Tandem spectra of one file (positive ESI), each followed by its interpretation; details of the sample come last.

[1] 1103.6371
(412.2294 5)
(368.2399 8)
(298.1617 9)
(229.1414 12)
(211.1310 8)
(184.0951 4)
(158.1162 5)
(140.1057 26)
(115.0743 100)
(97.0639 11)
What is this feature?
Low-mass fragments fit 158.1162 C8H16NO2+, 140.1057 C8H14NO+, 115.0743 C6H11O2+, 97.0639 C6H9O+. No confident formula. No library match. tR 6.2 min.

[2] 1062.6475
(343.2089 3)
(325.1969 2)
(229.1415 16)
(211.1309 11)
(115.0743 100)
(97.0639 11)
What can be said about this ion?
Low-mass fragments fit 115.0743 C6H11O2+, 97.0639 C6H9O+. No confident formula. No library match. tR 6.1 min.

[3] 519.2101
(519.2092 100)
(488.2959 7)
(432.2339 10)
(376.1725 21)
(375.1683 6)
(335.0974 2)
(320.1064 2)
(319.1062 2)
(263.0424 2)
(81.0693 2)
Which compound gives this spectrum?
Ion formula probably C29H36KO6+. This ion alone may not settle the call. tR 6.5 min.

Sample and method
Source: Homo sapiens
Acquired on: Q Exactive
Study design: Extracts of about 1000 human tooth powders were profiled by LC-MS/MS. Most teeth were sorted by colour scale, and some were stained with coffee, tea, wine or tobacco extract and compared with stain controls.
Clinical group: no disease reported
Method: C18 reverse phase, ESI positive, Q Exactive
Material: tooth powder
Extract: methanol-water (1:1)
Study: phase2 1000 teeth
Keywords: Teeth, Stains
